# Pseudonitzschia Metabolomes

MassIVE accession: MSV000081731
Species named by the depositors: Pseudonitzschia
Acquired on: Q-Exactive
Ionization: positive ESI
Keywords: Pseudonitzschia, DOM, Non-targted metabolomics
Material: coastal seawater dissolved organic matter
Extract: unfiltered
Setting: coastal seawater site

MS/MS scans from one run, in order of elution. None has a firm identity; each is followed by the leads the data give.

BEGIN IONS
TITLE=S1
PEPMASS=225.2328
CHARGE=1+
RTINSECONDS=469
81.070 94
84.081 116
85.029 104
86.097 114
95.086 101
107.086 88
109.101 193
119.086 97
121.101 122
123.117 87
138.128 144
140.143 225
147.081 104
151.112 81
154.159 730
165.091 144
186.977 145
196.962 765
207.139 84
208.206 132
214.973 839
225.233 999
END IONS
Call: By mass alone: 154.159 C10H20N+, 140.143 C9H18N+, 138.128 C9H16N+, 123.117 C9H15+, 109.101 C8H13+, 95.086 C7H11+, 86.097 C5H12N+, 84.081 C5H10N+, 81.070 C6H9+. Formula: undetermined. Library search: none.

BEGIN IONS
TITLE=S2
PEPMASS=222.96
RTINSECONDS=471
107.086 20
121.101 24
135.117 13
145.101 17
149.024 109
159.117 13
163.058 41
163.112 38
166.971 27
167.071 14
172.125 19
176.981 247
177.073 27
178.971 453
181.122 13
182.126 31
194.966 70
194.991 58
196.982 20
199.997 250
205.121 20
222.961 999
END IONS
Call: Likely inorganic or metal-containing ion. A better scan would help confirm this.

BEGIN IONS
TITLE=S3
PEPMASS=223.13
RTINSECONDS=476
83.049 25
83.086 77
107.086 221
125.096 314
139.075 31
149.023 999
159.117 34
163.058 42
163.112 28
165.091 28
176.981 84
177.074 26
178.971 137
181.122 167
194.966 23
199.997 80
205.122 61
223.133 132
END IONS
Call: By mass alone: 83.086 C6H11+. Formula: undetermined. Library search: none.

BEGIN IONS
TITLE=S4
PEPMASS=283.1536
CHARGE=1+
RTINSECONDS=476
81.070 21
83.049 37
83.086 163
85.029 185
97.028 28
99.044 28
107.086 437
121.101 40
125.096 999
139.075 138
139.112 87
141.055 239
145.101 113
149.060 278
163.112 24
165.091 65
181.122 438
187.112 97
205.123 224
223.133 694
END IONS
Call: By mass alone: 145.101 C11H13+, 107.086 C8H11+, 85.029 C4H5O2+, 83.086 C6H11+. Formula: undetermined. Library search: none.

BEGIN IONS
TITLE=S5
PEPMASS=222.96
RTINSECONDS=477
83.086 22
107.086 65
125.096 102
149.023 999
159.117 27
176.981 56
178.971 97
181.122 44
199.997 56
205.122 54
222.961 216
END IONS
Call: Likely inorganic or metal-containing ion. A better scan would help confirm this.

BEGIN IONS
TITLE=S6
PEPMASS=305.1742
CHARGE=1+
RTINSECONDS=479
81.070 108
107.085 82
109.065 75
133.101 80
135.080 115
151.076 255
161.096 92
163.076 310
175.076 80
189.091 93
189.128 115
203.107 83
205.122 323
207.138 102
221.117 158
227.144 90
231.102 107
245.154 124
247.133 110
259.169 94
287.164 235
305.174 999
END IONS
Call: By mass alone: 133.101 C10H13+, 109.065 C7H9O+, 107.085 C8H11+, 81.070 C6H9+. Formula: undetermined. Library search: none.

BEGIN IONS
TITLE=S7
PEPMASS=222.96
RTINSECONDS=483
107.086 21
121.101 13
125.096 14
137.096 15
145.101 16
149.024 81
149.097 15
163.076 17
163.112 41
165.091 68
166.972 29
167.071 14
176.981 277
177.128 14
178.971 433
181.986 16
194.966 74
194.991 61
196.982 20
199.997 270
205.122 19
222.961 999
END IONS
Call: Likely inorganic or metal-containing ion. A better scan would help confirm this.

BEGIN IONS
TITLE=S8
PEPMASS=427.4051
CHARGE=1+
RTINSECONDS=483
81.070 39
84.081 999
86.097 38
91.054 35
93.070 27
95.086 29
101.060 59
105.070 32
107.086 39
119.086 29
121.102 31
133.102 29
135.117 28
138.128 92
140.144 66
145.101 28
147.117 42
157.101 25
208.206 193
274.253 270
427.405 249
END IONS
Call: By mass alone: 140.144 C9H18N+, 138.128 C9H16N+, 101.060 C5H9O2+, 84.081 C5H10N+. Formula: undetermined. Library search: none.

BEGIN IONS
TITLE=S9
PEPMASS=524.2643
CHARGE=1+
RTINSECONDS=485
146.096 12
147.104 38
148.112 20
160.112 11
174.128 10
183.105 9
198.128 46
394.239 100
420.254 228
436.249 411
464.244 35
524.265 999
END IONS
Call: Formula: undetermined. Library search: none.

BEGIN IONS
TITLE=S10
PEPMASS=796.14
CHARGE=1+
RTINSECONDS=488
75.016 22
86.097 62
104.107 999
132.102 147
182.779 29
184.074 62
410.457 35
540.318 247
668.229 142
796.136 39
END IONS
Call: By mass alone: 132.102 C6H14NO2+, 104.107 C5H14NO+, 86.097 C5H12N+. Formula: undetermined. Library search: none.

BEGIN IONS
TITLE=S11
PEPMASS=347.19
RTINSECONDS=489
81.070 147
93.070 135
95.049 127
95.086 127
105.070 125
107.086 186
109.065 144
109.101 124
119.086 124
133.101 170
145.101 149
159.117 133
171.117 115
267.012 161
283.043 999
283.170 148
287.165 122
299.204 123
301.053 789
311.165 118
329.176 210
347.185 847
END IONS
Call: By mass alone: 171.117 C13H15+, 159.117 C12H15+, 145.101 C11H13+, 133.101 C10H13+, 119.086 C9H11+, 109.101 C8H13+, 107.086 C8H11+, 105.070 C8H9+, 95.086 C7H11+, 95.049 C6H7O+, 93.070 C7H9+, 81.070 C6H9+. Formula: undetermined. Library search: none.

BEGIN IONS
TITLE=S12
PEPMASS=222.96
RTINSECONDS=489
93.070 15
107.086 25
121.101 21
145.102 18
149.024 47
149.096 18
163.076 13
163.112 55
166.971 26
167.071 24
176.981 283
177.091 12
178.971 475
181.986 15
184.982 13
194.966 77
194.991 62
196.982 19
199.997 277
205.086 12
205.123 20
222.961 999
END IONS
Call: Likely inorganic or metal-containing ion. A better scan would help confirm this.

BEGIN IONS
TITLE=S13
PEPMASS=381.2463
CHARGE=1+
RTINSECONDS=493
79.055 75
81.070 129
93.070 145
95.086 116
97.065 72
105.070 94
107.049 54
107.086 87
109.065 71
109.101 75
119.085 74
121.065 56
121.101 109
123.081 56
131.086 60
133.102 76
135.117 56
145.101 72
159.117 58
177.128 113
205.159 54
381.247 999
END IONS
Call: By mass alone: 159.117 C12H15+, 145.101 C11H13+, 135.117 C10H15+, 133.102 C10H13+, 131.086 C10H11+, 123.081 C8H11O+, 121.101 C9H13+, 119.085 C9H11+, 109.101 C8H13+, 109.065 C7H9O+, 107.086 C8H11+, 107.049 C7H7O+, 105.070 C8H9+, 97.065 C6H9O+, 95.086 C7H11+, 93.070 C7H9+, 81.070 C6H9+, 79.055 C6H7+. Formula: undetermined. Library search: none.

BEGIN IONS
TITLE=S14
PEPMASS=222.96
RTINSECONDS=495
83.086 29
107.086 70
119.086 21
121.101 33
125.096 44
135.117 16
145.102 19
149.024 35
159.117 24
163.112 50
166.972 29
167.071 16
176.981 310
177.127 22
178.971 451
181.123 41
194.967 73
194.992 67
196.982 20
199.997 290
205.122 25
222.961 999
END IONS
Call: Formula: undetermined. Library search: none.

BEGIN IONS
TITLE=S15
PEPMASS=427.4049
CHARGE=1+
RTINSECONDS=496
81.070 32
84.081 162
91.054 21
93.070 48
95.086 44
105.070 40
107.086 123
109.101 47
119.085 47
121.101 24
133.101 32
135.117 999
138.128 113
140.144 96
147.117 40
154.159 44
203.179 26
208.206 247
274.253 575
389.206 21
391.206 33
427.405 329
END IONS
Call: By mass alone: 140.144 C9H18N+, 138.128 C9H16N+, 135.117 C10H15+, 107.086 C8H11+, 84.081 C5H10N+. Formula: undetermined. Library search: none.

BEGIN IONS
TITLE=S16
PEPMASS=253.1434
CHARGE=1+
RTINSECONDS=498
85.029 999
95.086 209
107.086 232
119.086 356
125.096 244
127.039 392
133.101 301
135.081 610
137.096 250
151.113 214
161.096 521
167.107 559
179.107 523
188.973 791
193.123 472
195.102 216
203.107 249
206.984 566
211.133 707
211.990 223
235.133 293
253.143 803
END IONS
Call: By mass alone: 151.113 C10H15O+, 137.096 C9H13O+, 135.081 C9H11O+, 133.101 C10H13+, 127.039 C6H7O3+, 125.096 C8H13O+, 119.086 C9H11+, 107.086 C8H11+, 95.086 C7H11+, 85.029 C4H5O2+. Formula: undetermined. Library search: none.

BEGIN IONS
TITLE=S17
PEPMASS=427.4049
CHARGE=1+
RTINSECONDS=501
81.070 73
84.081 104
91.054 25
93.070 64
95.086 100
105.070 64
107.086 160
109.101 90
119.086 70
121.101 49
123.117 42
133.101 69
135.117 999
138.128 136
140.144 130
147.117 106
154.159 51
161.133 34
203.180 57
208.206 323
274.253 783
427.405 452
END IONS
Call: By mass alone: 154.159 C10H20N+, 147.117 C11H15+, 140.144 C9H18N+, 138.128 C9H16N+, 135.117 C10H15+, 133.101 C10H13+, 119.086 C9H11+, 109.101 C8H13+, 107.086 C8H11+, 105.070 C8H9+, 95.086 C7H11+, 93.070 C7H9+, 84.081 C5H10N+, 81.070 C6H9+. Formula: undetermined. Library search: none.

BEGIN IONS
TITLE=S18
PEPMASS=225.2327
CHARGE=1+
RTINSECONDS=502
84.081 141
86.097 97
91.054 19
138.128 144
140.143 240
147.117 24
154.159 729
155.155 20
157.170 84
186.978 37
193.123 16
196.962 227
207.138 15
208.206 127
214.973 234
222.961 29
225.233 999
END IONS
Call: By mass alone: 157.170 C9H21N2+, 154.159 C10H20N+, 140.143 C9H18N+, 138.128 C9H16N+, 86.097 C5H12N+, 84.081 C5H10N+. Formula: undetermined. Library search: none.

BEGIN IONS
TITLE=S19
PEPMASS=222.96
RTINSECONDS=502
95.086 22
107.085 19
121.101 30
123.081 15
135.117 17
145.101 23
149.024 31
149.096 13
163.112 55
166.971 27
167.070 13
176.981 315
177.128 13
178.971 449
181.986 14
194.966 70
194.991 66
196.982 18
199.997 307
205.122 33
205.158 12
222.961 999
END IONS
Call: Likely inorganic or metal-containing ion. A better scan would help confirm this.

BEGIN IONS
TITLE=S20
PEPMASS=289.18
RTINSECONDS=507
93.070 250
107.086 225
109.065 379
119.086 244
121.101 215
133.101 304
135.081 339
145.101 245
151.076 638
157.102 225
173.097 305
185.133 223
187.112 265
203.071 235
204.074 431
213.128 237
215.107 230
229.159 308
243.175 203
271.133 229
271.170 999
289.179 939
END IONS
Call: By mass alone: 157.102 C12H13+, 145.101 C11H13+, 135.081 C9H11O+, 133.101 C10H13+, 121.101 C9H13+, 119.086 C9H11+, 109.065 C7H9O+, 107.086 C8H11+, 93.070 C7H9+. Formula: undetermined. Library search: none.

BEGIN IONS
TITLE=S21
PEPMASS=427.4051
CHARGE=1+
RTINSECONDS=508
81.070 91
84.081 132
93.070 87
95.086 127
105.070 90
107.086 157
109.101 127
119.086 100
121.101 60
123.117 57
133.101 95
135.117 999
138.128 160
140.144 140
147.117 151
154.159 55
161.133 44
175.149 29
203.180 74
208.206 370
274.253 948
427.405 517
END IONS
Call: By mass alone: 154.159 C10H20N+, 147.117 C11H15+, 140.144 C9H18N+, 138.128 C9H16N+, 135.117 C10H15+, 133.101 C10H13+, 123.117 C9H15+, 121.101 C9H13+, 119.086 C9H11+, 109.101 C8H13+, 107.086 C8H11+, 105.070 C8H9+, 95.086 C7H11+, 93.070 C7H9+, 84.081 C5H10N+, 81.070 C6H9+. Formula: undetermined. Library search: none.

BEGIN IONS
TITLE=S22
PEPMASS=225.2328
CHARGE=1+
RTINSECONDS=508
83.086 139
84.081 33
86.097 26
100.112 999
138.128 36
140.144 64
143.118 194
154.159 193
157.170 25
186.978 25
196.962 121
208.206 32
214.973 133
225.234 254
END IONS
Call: By mass alone: 154.159 C10H20N+, 140.144 C9H18N+, 100.112 C6H14N+, 83.086 C6H11+. Formula: undetermined. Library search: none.
